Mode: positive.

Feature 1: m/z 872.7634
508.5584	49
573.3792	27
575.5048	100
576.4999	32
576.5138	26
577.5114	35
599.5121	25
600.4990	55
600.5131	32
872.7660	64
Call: Best ion formula, uncertain: C55H102NO6+. Class: Glycerolipids. Observed at 543 s. Collision energy 10.
Peak formulas, by exact mass: 872.7660 precursor; 600.5131 C39H68O4+•; 600.4990 C38H66NO4+; 576.5138 C33H70NO6+; 576.4999 C36H66NO4+; 575.5048 C37H67O4+

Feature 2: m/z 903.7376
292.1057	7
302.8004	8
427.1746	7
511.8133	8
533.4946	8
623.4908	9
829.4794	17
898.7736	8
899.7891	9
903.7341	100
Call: Best ion formula, uncertain: C59H99O6+. This scan alone may not settle the call. Observed at 545 s. Collision energy 10.

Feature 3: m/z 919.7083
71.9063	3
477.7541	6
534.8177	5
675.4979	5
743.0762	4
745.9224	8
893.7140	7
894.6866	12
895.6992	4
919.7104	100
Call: Best ion formula, uncertain: C57H100KO6+. Another ion of the same compound would help confirm this. Observed at 536 s. Collision energy 10.

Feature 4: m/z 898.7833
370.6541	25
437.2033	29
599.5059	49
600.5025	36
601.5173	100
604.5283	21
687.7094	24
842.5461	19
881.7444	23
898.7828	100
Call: Best ion formula, uncertain: C57H104NO6+. Class: Glycerolipids. Observed at 545 s. Collision energy 10.
Peak formulas, by exact mass: 898.7828 precursor; 604.5283 C38H70NO4+; 601.5173 C39H69O4+

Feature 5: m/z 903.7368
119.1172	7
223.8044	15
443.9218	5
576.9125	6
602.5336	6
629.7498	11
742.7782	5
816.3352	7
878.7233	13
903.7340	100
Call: Best ion formula, uncertain: C59H99O6+. This scan alone may not settle the call. Observed at 546 s. Collision energy 10.

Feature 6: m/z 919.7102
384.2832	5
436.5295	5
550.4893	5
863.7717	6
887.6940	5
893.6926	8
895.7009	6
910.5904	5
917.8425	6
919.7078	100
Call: Composition C57H100KO6+; not identified further. Another ion of the same compound would help confirm this. Observed at 539 s. Collision energy 10.

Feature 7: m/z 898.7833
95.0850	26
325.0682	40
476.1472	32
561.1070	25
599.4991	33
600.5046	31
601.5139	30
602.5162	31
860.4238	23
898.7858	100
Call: Best ion formula, uncertain: C57H104NO6+. Observed at 544 s. Collision energy 10.

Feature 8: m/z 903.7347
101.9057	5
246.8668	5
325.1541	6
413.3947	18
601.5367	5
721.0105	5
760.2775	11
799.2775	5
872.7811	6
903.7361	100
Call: Best ion formula, uncertain: C59H99O6+. This scan alone may not settle the call. Observed at 541 s. Collision energy 10.

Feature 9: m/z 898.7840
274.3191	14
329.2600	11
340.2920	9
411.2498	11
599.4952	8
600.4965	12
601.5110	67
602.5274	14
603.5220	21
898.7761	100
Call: Best ion formula, uncertain: C57H104NO6+. This scan alone may not settle the call. Observed at 539 s. Collision energy 10.

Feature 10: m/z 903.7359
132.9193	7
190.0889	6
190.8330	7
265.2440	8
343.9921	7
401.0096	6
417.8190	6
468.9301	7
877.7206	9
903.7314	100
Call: Best ion formula, uncertain: C57H100NaO6+. Another ion of the same compound would help confirm this. Observed at 535 s. Collision energy 10.

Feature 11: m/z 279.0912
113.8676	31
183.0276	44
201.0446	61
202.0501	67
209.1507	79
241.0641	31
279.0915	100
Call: Best ion formula, uncertain: C18H16OP+. Much of the strong signal is not assigned to this ion. Observed at 540 s. Collision energy 10.

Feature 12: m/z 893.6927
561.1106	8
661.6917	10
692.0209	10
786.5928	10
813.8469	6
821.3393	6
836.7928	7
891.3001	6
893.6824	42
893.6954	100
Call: Best ion formula, uncertain: C55H98KO6+. Another ion of the same compound would help confirm this. Observed at 543 s. Collision energy 10.

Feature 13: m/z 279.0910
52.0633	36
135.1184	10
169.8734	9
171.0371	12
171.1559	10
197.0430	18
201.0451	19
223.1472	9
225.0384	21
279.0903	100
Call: Best ion formula, uncertain: C18H16OP+. Observed at 538 s. Collision energy 10.

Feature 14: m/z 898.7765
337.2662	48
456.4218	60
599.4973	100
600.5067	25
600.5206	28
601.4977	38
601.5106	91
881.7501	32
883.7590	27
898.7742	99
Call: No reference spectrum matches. Formula: undetermined. Mass differences fit NH3 to 881.7501. Observed at 536 s. Collision energy 10.

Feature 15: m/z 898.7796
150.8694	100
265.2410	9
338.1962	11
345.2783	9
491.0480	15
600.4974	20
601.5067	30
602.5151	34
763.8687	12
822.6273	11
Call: Best ion formula, uncertain: C57H104NO6+. Much of the strong signal is not assigned to this ion. Observed at 540 s. Collision energy 10.

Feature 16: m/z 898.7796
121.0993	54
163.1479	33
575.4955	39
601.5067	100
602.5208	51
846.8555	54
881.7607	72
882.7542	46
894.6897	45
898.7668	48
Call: Composition C57H104NO6+; not identified further. Observed at 543 s. Collision energy 10.

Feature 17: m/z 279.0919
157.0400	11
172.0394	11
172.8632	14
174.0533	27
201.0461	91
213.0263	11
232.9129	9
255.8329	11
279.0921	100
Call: [M+H]+ of C18H15OP; best candidate, uncertain: Triphenylphosphine oxide, O=P(c1ccccc1)(c1ccccc1)c1ccccc1. Observed at 545 s. Collision energy 10.

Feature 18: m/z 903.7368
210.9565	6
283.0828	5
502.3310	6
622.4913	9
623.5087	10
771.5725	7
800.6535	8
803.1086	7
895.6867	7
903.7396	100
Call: Best ion formula, uncertain: C59H99O6+. This scan alone may not settle the call. Observed at 547 s. Collision energy 10.

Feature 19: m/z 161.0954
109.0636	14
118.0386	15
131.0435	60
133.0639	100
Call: Best ion formula, uncertain: C11H13O+. Observed at 536 s. Collision energy 10.
Peak formulas, by exact mass: 133.0639 C9H9O+ (C2H4 lost); 109.0636 C7H9O+ (C4H4 lost)

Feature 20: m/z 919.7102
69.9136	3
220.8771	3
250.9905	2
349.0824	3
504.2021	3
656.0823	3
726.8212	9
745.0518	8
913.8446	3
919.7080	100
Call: Best ion formula, uncertain: C57H100KO6+. Another ion of the same compound would help confirm this. Observed at 540 s. Collision energy 10.

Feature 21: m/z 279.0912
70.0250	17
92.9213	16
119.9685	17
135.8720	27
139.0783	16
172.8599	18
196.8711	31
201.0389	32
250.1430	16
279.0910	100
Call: Composition C18H16OP+; not identified further. This scan alone may not settle the call. Much of the strong signal is not assigned to this ion. Observed at 539 s. Collision energy 10.

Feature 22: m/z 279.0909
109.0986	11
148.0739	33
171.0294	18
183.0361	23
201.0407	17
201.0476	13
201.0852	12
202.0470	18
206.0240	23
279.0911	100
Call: Best ion formula, uncertain: C18H16OP+. This scan alone may not settle the call. Much of the strong signal is not assigned to this ion. Observed at 535 s. Collision energy 10.

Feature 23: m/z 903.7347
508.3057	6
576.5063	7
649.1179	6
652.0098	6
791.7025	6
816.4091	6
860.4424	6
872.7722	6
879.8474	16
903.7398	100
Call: Best ion formula, uncertain: C59H99O6+. This scan alone may not settle the call. Observed at 543 s. Collision energy 10.

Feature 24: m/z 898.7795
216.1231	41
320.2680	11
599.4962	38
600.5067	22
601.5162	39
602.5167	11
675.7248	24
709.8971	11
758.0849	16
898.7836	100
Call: Composition C57H104NO6+; not identified further. Observed at 538 s. Collision energy 10.

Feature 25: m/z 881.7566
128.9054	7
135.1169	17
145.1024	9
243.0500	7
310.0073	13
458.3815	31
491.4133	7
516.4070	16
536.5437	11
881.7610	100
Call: Best ion formula, uncertain: C57H101O6+. Another ion of the same compound would help confirm this. Observed at 545 s. Collision energy 10.

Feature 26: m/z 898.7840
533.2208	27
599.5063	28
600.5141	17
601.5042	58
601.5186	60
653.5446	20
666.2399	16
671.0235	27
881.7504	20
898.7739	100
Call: Composition C57H104NO6+; not identified further. Class: Glycerolipids. This scan alone may not settle the call. Observed at 540 s. Collision energy 10.
Peak formulas, by exact mass: 898.7739 precursor; 881.7504 C57H101O6+ (NH3 lost); 653.5446 C43H73O4+; 601.5186 C39H69O4+; 601.5042 C38H67NO4+•; 600.5141 C35H70NO6+

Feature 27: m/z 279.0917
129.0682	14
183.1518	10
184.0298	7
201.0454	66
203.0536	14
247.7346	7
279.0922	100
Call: [M+H]+ of C18H15OP; best candidate, uncertain: Triphenylphosphine oxide, O=P(c1ccccc1)(c1ccccc1)c1ccccc1. Observed at 546 s. Collision energy 10.
Peak formulas, by exact mass: 279.0922 precursor; 201.0454 C12H10OP+ (C6H6 lost)
Ranked candidates for C18H15OP [M+H]+: 0.56 Triphenylphosphine oxide, O=P(c1ccccc1)(c1ccccc1)c1ccccc1; 0.44 none of these

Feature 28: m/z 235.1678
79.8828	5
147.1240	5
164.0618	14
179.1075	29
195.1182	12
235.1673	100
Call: Best ion formula, uncertain: C15H23O2+. This scan alone may not settle the call. Observed at 538 s. Collision energy 10.

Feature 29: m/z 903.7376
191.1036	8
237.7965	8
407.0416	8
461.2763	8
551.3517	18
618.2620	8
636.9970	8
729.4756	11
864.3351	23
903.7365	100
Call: Best ion formula, uncertain: C59H99O6+. This scan alone may not settle the call. Observed at 544 s. Collision energy 10.

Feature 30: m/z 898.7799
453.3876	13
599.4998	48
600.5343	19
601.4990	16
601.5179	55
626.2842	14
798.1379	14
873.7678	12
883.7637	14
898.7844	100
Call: Composition C57H104NO6+; not identified further. Observed at 548 s. Collision energy 10.

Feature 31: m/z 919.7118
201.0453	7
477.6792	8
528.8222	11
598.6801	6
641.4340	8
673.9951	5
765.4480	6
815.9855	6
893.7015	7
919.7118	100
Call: Best ion formula, uncertain: C57H100KO6+. Another ion of the same compound would help confirm this. Observed at 544 s. Collision energy 10.

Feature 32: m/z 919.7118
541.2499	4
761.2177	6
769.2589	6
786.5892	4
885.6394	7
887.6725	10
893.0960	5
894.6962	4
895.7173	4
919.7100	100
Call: Best ion formula, uncertain: C57H100KO6+. Another ion of the same compound would help confirm this. Observed at 544 s. Collision energy 10.

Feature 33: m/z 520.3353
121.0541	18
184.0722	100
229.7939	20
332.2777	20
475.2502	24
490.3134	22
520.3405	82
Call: Tentatively the lipid LPC 18:2 (C26H50NO7P, [M+H]+). Observed at 537 s. Collision energy 10.
Peak formulas, by exact mass: 520.3405 precursor; 332.2777 C18H38NO4+; 184.0722 C5H15NO4P+

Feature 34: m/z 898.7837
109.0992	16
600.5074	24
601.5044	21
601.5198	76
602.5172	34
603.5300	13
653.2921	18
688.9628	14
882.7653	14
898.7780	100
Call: Best ion formula, uncertain: C57H104NO6+. Class: Glycerolipids. Observed at 546 s. Collision energy 10.
Peak formulas, by exact mass: 898.7780 precursor; 882.7653 C57H102O6+•; 603.5300 C39H71O4+; 601.5198 C39H69O4+; 601.5044 C38H67NO4+•; 600.5074 C39H68O4+•

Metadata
Instrument: Waters SYNAPT G2-S
